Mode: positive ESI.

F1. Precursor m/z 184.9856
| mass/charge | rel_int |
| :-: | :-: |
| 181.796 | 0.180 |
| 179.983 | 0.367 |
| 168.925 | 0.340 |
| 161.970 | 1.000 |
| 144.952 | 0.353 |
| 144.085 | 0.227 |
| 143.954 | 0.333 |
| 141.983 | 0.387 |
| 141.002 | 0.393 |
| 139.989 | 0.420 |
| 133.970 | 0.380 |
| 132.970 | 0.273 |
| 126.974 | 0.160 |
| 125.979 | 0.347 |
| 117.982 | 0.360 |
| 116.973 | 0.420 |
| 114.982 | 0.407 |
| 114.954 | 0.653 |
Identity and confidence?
Reads as inorganic or metal-containing ion. (p = 0.65). RT 9.6 min.

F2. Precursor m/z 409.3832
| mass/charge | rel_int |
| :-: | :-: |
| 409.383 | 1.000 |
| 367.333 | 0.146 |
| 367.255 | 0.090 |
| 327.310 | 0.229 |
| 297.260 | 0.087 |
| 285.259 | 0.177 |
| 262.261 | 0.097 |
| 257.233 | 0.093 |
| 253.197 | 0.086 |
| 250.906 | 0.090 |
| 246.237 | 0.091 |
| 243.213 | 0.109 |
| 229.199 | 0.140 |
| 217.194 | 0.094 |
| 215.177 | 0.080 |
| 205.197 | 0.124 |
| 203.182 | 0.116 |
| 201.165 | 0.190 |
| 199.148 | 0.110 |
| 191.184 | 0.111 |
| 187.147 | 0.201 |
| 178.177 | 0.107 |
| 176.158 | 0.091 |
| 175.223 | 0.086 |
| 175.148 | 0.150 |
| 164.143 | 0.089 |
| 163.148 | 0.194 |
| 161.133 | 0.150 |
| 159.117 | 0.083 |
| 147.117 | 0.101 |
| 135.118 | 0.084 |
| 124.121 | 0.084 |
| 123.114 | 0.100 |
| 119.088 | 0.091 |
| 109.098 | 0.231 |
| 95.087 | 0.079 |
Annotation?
Tentative composition C30H49+. RT 9.6 min.

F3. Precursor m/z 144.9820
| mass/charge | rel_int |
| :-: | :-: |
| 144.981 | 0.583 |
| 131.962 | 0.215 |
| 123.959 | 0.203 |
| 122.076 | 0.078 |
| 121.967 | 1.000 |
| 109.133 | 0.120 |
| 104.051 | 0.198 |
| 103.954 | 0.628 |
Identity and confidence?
Reads as inorganic or metal-containing ion. (p = 0.80). RT 9.6 min.

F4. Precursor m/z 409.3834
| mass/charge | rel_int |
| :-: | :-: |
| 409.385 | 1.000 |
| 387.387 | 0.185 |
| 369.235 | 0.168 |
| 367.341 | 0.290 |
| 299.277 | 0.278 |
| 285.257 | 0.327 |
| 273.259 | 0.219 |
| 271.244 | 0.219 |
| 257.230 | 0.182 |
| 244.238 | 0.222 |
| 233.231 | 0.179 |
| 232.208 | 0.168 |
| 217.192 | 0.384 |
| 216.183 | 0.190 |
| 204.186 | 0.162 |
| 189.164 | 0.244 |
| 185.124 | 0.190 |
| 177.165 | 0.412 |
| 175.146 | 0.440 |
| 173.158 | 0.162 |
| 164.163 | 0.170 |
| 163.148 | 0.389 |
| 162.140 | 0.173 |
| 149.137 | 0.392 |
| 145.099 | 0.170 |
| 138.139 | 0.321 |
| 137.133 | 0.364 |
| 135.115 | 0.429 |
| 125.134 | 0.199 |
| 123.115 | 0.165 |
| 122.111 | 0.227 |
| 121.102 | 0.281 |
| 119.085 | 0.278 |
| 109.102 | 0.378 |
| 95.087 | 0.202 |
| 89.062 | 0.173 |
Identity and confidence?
The ion is C30H49+. This ion alone may not settle the call. Much of the strong signal is not assigned to this ion. RT 9.7 min.

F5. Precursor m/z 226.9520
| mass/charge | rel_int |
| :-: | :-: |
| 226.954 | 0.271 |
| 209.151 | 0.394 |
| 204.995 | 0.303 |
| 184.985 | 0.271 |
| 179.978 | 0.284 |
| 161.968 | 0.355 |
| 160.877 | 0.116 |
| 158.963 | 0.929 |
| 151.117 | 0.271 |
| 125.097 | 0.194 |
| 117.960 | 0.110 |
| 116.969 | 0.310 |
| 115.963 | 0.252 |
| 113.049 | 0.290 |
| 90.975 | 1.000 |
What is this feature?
Reads as inorganic or metal-containing ion. (p = 0.65). RT 9.7 min.

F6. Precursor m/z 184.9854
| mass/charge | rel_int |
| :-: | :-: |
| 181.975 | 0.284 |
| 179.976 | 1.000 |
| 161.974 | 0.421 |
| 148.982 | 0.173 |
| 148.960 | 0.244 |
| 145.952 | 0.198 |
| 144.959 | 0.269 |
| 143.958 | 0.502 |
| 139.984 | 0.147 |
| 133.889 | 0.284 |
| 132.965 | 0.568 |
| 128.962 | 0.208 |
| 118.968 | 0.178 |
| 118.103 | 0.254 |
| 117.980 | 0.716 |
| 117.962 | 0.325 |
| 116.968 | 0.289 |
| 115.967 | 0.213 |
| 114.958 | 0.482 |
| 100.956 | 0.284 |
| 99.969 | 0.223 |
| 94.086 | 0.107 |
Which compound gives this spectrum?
Reads as inorganic or metal-containing ion. (p = 0.65). RT 9.8 min.

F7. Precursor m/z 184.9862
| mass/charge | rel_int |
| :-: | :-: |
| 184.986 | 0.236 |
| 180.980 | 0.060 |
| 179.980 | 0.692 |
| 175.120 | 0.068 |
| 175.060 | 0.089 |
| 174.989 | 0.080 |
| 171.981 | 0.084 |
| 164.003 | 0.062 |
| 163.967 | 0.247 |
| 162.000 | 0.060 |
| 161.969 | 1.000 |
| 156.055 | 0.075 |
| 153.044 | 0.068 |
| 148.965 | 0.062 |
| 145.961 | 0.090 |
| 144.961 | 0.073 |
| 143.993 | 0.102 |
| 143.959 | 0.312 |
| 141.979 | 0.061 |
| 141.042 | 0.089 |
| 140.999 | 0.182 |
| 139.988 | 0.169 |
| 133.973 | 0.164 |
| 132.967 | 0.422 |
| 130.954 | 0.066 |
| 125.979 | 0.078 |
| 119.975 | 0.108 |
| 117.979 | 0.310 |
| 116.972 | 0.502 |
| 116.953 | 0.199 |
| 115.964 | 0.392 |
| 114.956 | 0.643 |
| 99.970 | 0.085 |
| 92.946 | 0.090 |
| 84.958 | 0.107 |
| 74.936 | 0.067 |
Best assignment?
Reads as inorganic or metal-containing ion. (p = 0.65). RT 10.0 min.

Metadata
Sample origin: Homo sapiens
Mass spectrometer: maXis
Sample: clinical group: healthy; method: C18 reverse phase, ESI positive, maXis; extract: ethanol-water (1:1); material: skin swab
Project: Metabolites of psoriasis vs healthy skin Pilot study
